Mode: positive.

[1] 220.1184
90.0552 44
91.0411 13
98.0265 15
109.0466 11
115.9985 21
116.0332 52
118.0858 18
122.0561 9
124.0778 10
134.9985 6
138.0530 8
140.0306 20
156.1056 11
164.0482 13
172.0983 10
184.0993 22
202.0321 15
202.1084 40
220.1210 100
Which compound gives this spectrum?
Neutral losses: H2O to 202.1084. Candidate ion formulas, none certain: C9H18NO5+ (48% of fragment height). If right, neutral C9H17NO5, [M+H]+. Under C9H18NO5+: peaks explained: 202.1084 C9H16NO4+, 118.0858 C5H12NO2+, 116.0332 C4H6NO3+, 115.9985 C3H2NO4+, 90.0552 C3H8NO2+. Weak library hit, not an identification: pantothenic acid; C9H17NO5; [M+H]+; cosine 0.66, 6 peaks. Elutes at 0.6 min.

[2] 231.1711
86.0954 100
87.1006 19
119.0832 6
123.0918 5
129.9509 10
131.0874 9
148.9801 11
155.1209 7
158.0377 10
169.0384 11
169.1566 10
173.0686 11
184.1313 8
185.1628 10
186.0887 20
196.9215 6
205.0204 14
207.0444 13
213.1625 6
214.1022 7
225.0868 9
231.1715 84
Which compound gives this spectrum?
C11H23N2O3+; most likely C11H22N2O3 as [M+H]+. No structure assigned. Elutes at 0.7 min.

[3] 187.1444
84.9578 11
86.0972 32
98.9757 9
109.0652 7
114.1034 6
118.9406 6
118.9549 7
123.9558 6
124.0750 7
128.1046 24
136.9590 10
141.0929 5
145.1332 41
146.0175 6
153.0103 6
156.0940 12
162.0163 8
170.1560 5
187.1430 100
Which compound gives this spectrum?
C9H19N2O2+; most likely C9H18N2O2 as [M+H]+. No structure assigned. Elutes at 0.8 min.

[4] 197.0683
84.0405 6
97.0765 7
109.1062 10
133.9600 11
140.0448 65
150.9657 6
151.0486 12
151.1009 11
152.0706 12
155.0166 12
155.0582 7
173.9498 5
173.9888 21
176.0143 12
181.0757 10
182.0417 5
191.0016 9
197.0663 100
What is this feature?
Tentative composition C7H9N4O3+. A better scan would help confirm this. Elutes at 0.8 min.

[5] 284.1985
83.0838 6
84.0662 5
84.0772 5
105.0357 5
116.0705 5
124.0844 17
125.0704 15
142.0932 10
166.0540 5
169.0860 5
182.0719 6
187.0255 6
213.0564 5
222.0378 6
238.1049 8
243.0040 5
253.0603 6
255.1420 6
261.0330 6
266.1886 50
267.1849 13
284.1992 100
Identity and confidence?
Neutral losses: H2O to 266.1886. Fragments with one fitting formula: 116.0705 C5H10NO2+. Elutes at 0.8 min.

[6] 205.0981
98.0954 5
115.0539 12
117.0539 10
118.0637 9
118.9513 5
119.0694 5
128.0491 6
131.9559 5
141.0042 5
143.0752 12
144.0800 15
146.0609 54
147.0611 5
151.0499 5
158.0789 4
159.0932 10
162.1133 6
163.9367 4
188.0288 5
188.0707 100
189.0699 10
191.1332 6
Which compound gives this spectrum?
Likely Tryptophan, NC(Cc1c[nH]c2ccccc12)C(=O)O (C11H12N2O2, [M+H]+). Class: Indoles and derivatives. A better scan would help confirm this. Estimated probability 0.87. Elutes at 0.8 min.
Peaks:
  115.0539 C9H7+
  128.0491 C9H6N+
  144.0800 C10H10N+
  146.0609 C9H8NO+
  151.0499 C7H7N2O2+
  188.0707 C11H10NO2+
Structure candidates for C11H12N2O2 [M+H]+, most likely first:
  Tryptophan, NC(Cc1c[nH]c2ccccc12)C(=O)O 0.87
  none of these 0.13

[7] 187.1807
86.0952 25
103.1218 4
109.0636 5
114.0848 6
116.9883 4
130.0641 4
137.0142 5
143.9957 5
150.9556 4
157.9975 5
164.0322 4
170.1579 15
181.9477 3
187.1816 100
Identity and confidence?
C10H23N2O+; most likely C10H22N2O as [M+H]+. No structure assigned. Elutes at 1.0 min.

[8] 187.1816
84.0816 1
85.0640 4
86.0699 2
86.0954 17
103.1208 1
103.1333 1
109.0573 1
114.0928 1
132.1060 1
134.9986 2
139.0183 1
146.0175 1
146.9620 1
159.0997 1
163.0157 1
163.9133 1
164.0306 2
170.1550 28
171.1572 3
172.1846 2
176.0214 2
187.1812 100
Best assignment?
The ion is C10H23N2O+. A better scan would help confirm this. Elutes at 1.0 min.

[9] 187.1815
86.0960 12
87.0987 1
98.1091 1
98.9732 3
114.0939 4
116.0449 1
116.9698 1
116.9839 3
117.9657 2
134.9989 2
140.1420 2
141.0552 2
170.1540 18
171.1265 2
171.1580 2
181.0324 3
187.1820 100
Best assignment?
Neutral losses: NH3 to 170.1540. Fragments with one fitting formula: 86.0960 C5H12N+. Candidate ion formulas, none certain: C10H23N2O+ (32% of fragment height). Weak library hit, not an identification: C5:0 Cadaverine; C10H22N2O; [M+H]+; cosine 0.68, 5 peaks. Elutes at 1.0 min.

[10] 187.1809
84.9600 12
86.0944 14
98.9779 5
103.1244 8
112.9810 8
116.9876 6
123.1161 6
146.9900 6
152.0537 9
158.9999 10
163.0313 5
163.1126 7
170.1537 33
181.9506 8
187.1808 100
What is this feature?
C10H23N2O+; most likely C10H22N2O as [M+H]+. No structure assigned. Elutes at 1.0 min.

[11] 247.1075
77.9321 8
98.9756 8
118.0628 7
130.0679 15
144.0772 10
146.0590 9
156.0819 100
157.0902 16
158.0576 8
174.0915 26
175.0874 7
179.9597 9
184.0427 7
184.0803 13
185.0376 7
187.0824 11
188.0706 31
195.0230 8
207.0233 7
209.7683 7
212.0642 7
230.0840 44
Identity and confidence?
C13H15N2O3+; most likely C13H14N2O3 as [M+H]+. No structure assigned. Elutes at 1.3 min.

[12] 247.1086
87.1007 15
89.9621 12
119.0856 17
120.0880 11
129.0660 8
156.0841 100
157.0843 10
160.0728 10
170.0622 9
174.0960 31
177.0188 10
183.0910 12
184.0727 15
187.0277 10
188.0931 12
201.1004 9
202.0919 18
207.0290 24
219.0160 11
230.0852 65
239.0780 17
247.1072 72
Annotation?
Tentative composition C13H15N2O3+. Some main peaks are unassigned, so the spectrum may be mixed. Elutes at 1.3 min.

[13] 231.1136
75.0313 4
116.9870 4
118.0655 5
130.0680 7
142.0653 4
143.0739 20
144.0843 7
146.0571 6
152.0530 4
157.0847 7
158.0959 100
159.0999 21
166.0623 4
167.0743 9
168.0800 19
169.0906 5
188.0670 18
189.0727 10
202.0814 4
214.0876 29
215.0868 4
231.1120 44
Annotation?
Likely Tetrahydroharman-3-carboxylic acid, CC1NC(C(=O)O)Cc2c1[nH]c1ccccc21 (C13H14N2O2, [M+H]+). A better scan would help confirm this. Estimated probability 0.79. Elutes at 1.7 min.
Peaks:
  118.0655 C8H8N+
  158.0959 C11H12N+
  168.0800 C12H10N+
  231.1120 precursor
Structure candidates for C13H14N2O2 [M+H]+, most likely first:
  Tetrahydroharman-3-carboxylic acid, CC1NC(C(=O)O)Cc2c1[nH]c1ccccc21 0.79
  none of these 0.21

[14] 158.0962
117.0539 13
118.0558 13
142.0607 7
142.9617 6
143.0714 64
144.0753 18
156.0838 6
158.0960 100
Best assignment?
The ion is C11H12N+. A better scan would help confirm this. Some main peaks are unassigned, so the spectrum may be mixed. Elutes at 1.7 min.

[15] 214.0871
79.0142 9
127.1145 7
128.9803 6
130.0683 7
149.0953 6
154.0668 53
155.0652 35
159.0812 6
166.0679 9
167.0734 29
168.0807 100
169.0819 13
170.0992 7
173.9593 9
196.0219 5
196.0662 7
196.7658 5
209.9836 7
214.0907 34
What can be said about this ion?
C13H12NO2+; most likely C13H11NO2 as [M+H]+. No structure assigned. A better scan would help confirm this. Estimated probability 0.72. Elutes at 1.7 min.
Peaks:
  159.0812 C11H11O+
  167.0734 C12H9N+•
  168.0807 C12H10N+

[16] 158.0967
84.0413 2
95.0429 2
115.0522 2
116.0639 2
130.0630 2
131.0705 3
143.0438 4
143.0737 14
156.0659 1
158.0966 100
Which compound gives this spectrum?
The ion is C11H12N+. May be an in-source fragment. Elutes at 1.7 min.

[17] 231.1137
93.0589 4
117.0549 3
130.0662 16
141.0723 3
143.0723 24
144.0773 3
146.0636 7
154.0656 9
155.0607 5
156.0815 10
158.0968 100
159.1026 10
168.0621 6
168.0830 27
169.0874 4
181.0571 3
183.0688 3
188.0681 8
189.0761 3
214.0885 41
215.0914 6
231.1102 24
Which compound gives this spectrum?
Likely Tetrahydroharman-3-carboxylic acid, CC1NC(C(=O)O)Cc2c1[nH]c1ccccc21 (C13H14N2O2, [M+H]+). Class: Harmala alkaloids. Estimated probability 0.84. Elutes at 1.8 min.
Peaks:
  143.0723 C10H9N+•
  154.0656 C11H8N+
  155.0607 C10H7N2+
  156.0815 C11H10N+
  158.0968 C11H12N+
  231.1102 precursor
Structure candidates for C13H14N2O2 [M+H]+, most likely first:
  Tetrahydroharman-3-carboxylic acid, CC1NC(C(=O)O)Cc2c1[nH]c1ccccc21 0.84
  none of these 0.16

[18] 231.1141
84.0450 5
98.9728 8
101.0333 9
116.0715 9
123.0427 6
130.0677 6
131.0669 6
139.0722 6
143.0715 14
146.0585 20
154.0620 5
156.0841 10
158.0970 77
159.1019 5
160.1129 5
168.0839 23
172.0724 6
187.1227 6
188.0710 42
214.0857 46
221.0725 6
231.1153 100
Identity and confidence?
Candidate ion formulas, none certain: C13H15N2O2+ (49% of fragment height). If right, neutral C13H14N2O2, [M+H]+. Under C13H15N2O2+: peaks explained: 214.0857 C13H12NO2+, 188.0710 C11H10NO2+, 187.1227 C12H15N2+, 160.1129 C11H14N+, 158.0970 C11H12N+, 116.0715 C5H10NO2+, 101.0333 C3H5N2O2+, 84.0450 C4H6NO+. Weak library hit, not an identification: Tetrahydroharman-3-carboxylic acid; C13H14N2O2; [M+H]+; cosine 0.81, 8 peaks. Elutes at 1.8 min.

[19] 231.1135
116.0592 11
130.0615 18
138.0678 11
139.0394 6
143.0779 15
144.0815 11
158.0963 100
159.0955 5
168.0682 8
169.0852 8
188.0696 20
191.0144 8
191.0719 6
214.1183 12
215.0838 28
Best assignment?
C13H15N2O2+; most likely C13H14N2O2 as [M+H]+. No structure assigned. Estimated probability 0.86. Elutes at 1.8 min.
Peaks:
  138.0678 C8H10O2+•
  144.0815 C10H10N+
  158.0963 C11H12N+
  188.0696 C11H10NO2+
Structure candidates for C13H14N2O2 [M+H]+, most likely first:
  Tetrahydroharman-3-carboxylic acid, CC1NC(C(=O)O)Cc2c1[nH]c1ccccc21 0.31
  none of these 0.69

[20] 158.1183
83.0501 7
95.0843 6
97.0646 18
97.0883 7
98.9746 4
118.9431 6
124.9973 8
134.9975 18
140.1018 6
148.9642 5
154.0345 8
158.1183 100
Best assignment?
Tentative composition C8H16NO2+. Elutes at 2.1 min.

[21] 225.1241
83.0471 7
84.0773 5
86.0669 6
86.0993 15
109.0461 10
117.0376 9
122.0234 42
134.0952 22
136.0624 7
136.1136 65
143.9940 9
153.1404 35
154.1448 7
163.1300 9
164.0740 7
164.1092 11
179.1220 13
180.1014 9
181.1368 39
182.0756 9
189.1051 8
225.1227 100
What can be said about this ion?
C11H17N2O3+; most likely C11H16N2O3 as [M+H]+. No structure assigned. Elutes at 2.1 min.

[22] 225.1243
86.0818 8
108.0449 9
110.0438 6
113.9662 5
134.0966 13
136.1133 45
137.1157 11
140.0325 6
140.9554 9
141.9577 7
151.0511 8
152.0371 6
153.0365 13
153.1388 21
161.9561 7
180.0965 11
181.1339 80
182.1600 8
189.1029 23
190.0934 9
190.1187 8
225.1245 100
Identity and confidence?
Tentative composition C11H17N2O3+. Estimated probability 0.54. Elutes at 2.2 min.
Peaks:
  108.0449 C6H6NO+
  134.0966 C9H12N+
  151.0511 C7H7N2O2+
  153.1388 C9H17N2+
  181.1339 C10H17N2O+
  189.1029 C11H13N2O+
  225.1245 precursor
